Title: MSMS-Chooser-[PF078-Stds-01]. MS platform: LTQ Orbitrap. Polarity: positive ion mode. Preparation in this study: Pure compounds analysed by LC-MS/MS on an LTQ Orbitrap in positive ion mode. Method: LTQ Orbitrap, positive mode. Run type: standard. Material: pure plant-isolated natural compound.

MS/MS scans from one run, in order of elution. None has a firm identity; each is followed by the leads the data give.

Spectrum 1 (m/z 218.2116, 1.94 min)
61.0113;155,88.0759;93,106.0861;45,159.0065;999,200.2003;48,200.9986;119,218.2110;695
Composition C12H28NO2+; not identified further. Much of the strong signal is not assigned to this ion.

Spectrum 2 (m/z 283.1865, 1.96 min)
70.0657;188 "C4H8N+",84.9600;51,144.1015;143 "C7H14NO2+",162.1123;936 "C7H16NO3+",192.8683;43,239.1279;41,283.1858;999 "precursor"
Likely Bis-tris propane, OCC(CO)(CO)NCCCNC(CO)(CO)CO (C11H26N2O6, [M+H]+). Class: Organonitrogen compounds. Estimated probability 0.73.
Ranked candidates for C11H26N2O6 [M+H]+: 0.73 Bis-tris propane, OCC(CO)(CO)NCCCNC(CO)(CO)CO; 0.27 not listed

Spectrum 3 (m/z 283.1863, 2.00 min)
70.0656;301 "C4H8N+",84.9601;47,144.1020;127 "C7H14NO2+",162.1122;999 "C7H16NO3+",283.1862;956 "precursor"
Likely Bis-tris propane, OCC(CO)(CO)NCCCNC(CO)(CO)CO (C11H26N2O6, [M+H]+). Class: Organonitrogen compounds. Estimated probability 0.73.
Ranked candidates for C11H26N2O6 [M+H]+: 0.73 Bis-tris propane, OCC(CO)(CO)NCCCNC(CO)(CO)CO; 0.27 not listed

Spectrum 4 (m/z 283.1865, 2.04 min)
70.0658;282 "C4H8N+",84.9600;90,86.0604;55 "C4H8NO+",144.1019;151 "C7H14NO2+",162.1125;999 "C7H16NO3+",188.0751;59,241.8771;55,283.1858;987 "precursor"
Likely Bis-tris propane, OCC(CO)(CO)NCCCNC(CO)(CO)CO (C11H26N2O6, [M+H]+). Class: Organonitrogen compounds. Estimated probability 0.72.
Ranked candidates for C11H26N2O6 [M+H]+: 0.72 Bis-tris propane, OCC(CO)(CO)NCCCNC(CO)(CO)CO; 0.28 not listed

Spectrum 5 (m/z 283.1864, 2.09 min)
62.9013;40,70.0657;305 "C4H8N+",144.1021;118 "C7H14NO2+",162.1123;760 "C7H16NO3+",198.1368;43,236.9339;46,283.1862;999 "precursor"
Likely Bis-tris propane, OCC(CO)(CO)NCCCNC(CO)(CO)CO (C11H26N2O6, [M+H]+). Estimated probability 0.72.
Ranked candidates for C11H26N2O6 [M+H]+: 0.72 Bis-tris propane, OCC(CO)(CO)NCCCNC(CO)(CO)CO; 0.28 not listed

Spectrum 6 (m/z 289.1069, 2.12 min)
90.9769;215,203.7881;59,205.0492;76 "C11H9O4+",217.0489;155 "C12H9O4+",220.9344;99,231.0654;80 "C13H11O4+",233.0435;57 "C12H9O5+",243.0652;104 "C14H11O4+"
245.0809;64 "C14H13O4+",255.0646;65 "C15H11O4+",256.0728;73 "C15H12O4+•",289.1064;999 "precursor"
Likely formula C16H16O5 ([M+H]+, ion C16H17O5+). A better scan would help confirm this. Estimated probability 0.84.
Ranked candidates for C16H16O5 [M+H]+: 0.07 COc1cc2c(c3oc(C)cc(=O)c13)C=CC(C)(CO)O2 (in silico); 0.03 COc1c(C(C)(C)O)oc2cc3oc(C)cc(=O)c3cc12 (in silico); 0.90 not listed

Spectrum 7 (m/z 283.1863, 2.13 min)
70.0657;316 "C4H8N+",84.9603;54,144.1020;167 "C7H14NO2+",162.1122;999 "C7H16NO3+",181.9860;45,234.8078;48,283.1860;902 "precursor"
Likely Bis-tris propane, OCC(CO)(CO)NCCCNC(CO)(CO)CO (C11H26N2O6, [M+H]+). Class: Organonitrogen compounds. Estimated probability 0.72.
Ranked candidates for C11H26N2O6 [M+H]+: 0.72 Bis-tris propane, OCC(CO)(CO)NCCCNC(CO)(CO)CO; 0.28 not listed

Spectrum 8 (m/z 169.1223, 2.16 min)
61.0114;47,71.0496;77 "C4H7O+",81.0702;97 "C6H9+",91.0544;78 "C7H7+",93.0701;999 "C7H9+",105.0698;110 "C8H9+",107.0858;162 "C8H11+",108.0164;46
109.1009;73 "C8H13+",111.0801;166 "C7H11O+",123.1166;78 "C9H15+",133.1011;352 "C10H13+",151.1117;190 "C10H15O+",159.0065;459
Likely formula C10H16O2 ([M+H]+, ion C10H17O2+). Estimated probability 0.83.

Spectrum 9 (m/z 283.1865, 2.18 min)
58.0659;58 "C3H8N+",70.0657;331 "C4H8N+",84.9601;45,123.8856;48,125.8301;43,134.0810;58 "C5H12NO3+",144.1018;171 "C7H14NO2+",162.1122;975 "C7H16NO3+"
259.9360;50,283.1858;999 "precursor"
Likely Bis-tris propane, OCC(CO)(CO)NCCCNC(CO)(CO)CO (C11H26N2O6, [M+H]+). Class: Organonitrogen compounds. Estimated probability 0.72.
Ranked candidates for C11H26N2O6 [M+H]+: 0.72 Bis-tris propane, OCC(CO)(CO)NCCCNC(CO)(CO)CO; 0.28 not listed

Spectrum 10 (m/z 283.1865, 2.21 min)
70.0657;254 "C4H8N+",84.9599;54,92.0101;81,135.1376;40,144.1018;153 "C7H14NO2+",162.1124;816 "C7H16NO3+",173.8285;41,174.1549;44
180.9839;74,283.1859;999 "precursor"
Likely Bis-tris propane, OCC(CO)(CO)NCCCNC(CO)(CO)CO (C11H26N2O6, [M+H]+). Class: Organonitrogen compounds. Estimated probability 0.71.
Ranked candidates for C11H26N2O6 [M+H]+: 0.71 Bis-tris propane, OCC(CO)(CO)NCCCNC(CO)(CO)CO; 0.29 not listed

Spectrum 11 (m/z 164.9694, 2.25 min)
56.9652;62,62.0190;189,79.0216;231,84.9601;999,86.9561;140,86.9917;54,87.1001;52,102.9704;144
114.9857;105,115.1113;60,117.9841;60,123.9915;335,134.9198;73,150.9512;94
Reads as inorganic or metal-containing ion. Estimated probability 0.80.

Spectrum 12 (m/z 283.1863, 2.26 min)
70.0657;238 "C4H8N+",84.9600;65,144.1020;170 "C7H14NO2+",162.1123;889 "C7H16NO3+",162.1881;39,180.9842;47,283.1863;999 "precursor"
Likely Bis-tris propane, OCC(CO)(CO)NCCCNC(CO)(CO)CO (C11H26N2O6, [M+H]+). Class: Organonitrogen compounds. Estimated probability 0.72.
Ranked candidates for C11H26N2O6 [M+H]+: 0.72 Bis-tris propane, OCC(CO)(CO)NCCCNC(CO)(CO)CO; 0.28 not listed

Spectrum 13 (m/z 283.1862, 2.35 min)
58.0658;43 "C3H8N+",70.0657;237 "C4H8N+",144.1017;170 "C7H14NO2+",162.1125;949 "C7H16NO3+",250.0945;45,283.1859;999 "precursor"
Likely Bis-tris propane, OCC(CO)(CO)NCCCNC(CO)(CO)CO (C11H26N2O6, [M+H]+). Class: Organonitrogen compounds. Estimated probability 0.73.
Ranked candidates for C11H26N2O6 [M+H]+: 0.73 Bis-tris propane, OCC(CO)(CO)NCCCNC(CO)(CO)CO; 0.27 not listed

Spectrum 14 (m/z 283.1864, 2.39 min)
70.0657;283 "C4H8N+",84.0598;49,84.9600;109,141.9364;66,144.1017;253 "C7H14NO2+",162.1122;979 "C7H16NO3+",283.1860;999 "precursor"
Likely Bis-tris propane, OCC(CO)(CO)NCCCNC(CO)(CO)CO (C11H26N2O6, [M+H]+). Class: Organonitrogen compounds. Estimated probability 0.72.
Ranked candidates for C11H26N2O6 [M+H]+: 0.72 Bis-tris propane, OCC(CO)(CO)NCCCNC(CO)(CO)CO; 0.28 not listed

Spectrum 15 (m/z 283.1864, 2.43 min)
70.0657;206 "C4H8N+",85.0392;48 "C3H5N2O+",92.0105;41,134.1576;41,144.1018;139 "C7H14NO2+",162.1122;850 "C7H16NO3+",226.8105;45,278.2126;43
283.1856;999 "precursor"
Likely Bis-tris propane, OCC(CO)(CO)NCCCNC(CO)(CO)CO (C11H26N2O6, [M+H]+). Class: Organonitrogen compounds. Estimated probability 0.72.
Ranked candidates for C11H26N2O6 [M+H]+: 0.72 Bis-tris propane, OCC(CO)(CO)NCCCNC(CO)(CO)CO; 0.28 not listed

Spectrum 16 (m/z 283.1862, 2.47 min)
70.0656;237 "C4H8N+",84.0028;44,144.1015;147 "C7H14NO2+",154.1814;43,162.1122;999 "C7H16NO3+",229.0618;56,257.1486;51,283.1858;990 "precursor"
Likely Bis-tris propane, OCC(CO)(CO)NCCCNC(CO)(CO)CO (C11H26N2O6, [M+H]+). Estimated probability 0.72.
Ranked candidates for C11H26N2O6 [M+H]+: 0.72 Bis-tris propane, OCC(CO)(CO)NCCCNC(CO)(CO)CO; 0.28 not listed

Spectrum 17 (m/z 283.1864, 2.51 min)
70.0657;274 "C4H8N+",71.0868;43,72.0320;45,84.9602;62,91.9513;46,144.1019;209 "C7H14NO2+",162.1122;935 "C7H16NO3+",179.8694;47
179.8845;62,184.0120;46,283.1859;999 "precursor"
Likely Bis-tris propane, OCC(CO)(CO)NCCCNC(CO)(CO)CO (C11H26N2O6, [M+H]+). Class: Organonitrogen compounds. Estimated probability 0.71.
Ranked candidates for C11H26N2O6 [M+H]+: 0.71 Bis-tris propane, OCC(CO)(CO)NCCCNC(CO)(CO)CO; 0.29 not listed

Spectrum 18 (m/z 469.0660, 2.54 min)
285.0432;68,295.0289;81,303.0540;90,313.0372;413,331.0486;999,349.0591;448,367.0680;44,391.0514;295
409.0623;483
Tentative formulas, best first: C16H21O14S+ (94% of fragment height). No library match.

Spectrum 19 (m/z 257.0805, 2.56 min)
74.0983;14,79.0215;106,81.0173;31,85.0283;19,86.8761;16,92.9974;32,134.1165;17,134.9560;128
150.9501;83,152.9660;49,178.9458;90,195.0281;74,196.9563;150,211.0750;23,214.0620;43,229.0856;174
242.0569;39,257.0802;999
Composition C15H13O4+; not identified further. This ion alone may not settle the call.

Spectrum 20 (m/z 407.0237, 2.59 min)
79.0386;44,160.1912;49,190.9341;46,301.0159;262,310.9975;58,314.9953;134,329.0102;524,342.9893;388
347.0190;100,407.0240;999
Small ions: 79.0386 C2H7O3+. Tentative formulas, best first: C13H15N2O9S2+ (94% of fragment height). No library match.

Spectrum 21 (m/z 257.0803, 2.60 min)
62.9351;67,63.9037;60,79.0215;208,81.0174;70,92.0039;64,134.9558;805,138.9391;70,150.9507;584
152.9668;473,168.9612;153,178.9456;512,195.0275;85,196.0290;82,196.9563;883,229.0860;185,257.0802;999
Composition C15H13O4+; not identified further. This ion alone may not settle the call. Much of the strong signal is not assigned to this ion.

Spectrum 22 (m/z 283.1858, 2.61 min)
70.0656;272 "C4H8N+",134.0807;79 "C5H12NO3+",144.1017;207 "C7H14NO2+",162.1123;845 "C7H16NO3+",207.7613;59,255.8834;64,283.1865;999 "precursor"
Likely Bis-tris propane, OCC(CO)(CO)NCCCNC(CO)(CO)CO (C11H26N2O6, [M+H]+). Class: Organonitrogen compounds. Estimated probability 0.72.
Ranked candidates for C11H26N2O6 [M+H]+: 0.72 Bis-tris propane, OCC(CO)(CO)NCCCNC(CO)(CO)CO; 0.28 not listed

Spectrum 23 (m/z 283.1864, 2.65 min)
70.0657;240 "C4H8N+",138.9204;53,144.1021;165 "C7H14NO2+",162.1124;999 "C7H16NO3+",234.1131;54,283.1860;900 "precursor"
Likely Bis-tris propane, OCC(CO)(CO)NCCCNC(CO)(CO)CO (C11H26N2O6, [M+H]+). Class: Organonitrogen compounds. Estimated probability 0.73.
Ranked candidates for C11H26N2O6 [M+H]+: 0.73 Bis-tris propane, OCC(CO)(CO)NCCCNC(CO)(CO)CO; 0.27 not listed

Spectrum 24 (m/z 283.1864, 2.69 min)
70.0657;311 "C4H8N+",79.9179;48,137.1135;56,144.1018;173 "C7H14NO2+",162.1122;884 "C7H16NO3+",180.9843;63,283.1861;999 "precursor"
Likely Bis-tris propane, OCC(CO)(CO)NCCCNC(CO)(CO)CO (C11H26N2O6, [M+H]+). Class: Organonitrogen compounds. Estimated probability 0.72.
Ranked candidates for C11H26N2O6 [M+H]+: 0.72 Bis-tris propane, OCC(CO)(CO)NCCCNC(CO)(CO)CO; 0.28 not listed

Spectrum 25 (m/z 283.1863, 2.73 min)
70.0657;268 "C4H8N+",84.9603;63,88.8795;44,106.9217;49,111.0855;45,144.1017;133 "C7H14NO2+",162.0653;50,162.1123;880 "C7H16NO3+"
283.1860;999 "precursor"
Likely Bis-tris propane, OCC(CO)(CO)NCCCNC(CO)(CO)CO (C11H26N2O6, [M+H]+). Class: Organonitrogen compounds. Estimated probability 0.72.
Ranked candidates for C11H26N2O6 [M+H]+: 0.72 Bis-tris propane, OCC(CO)(CO)NCCCNC(CO)(CO)CO; 0.28 not listed
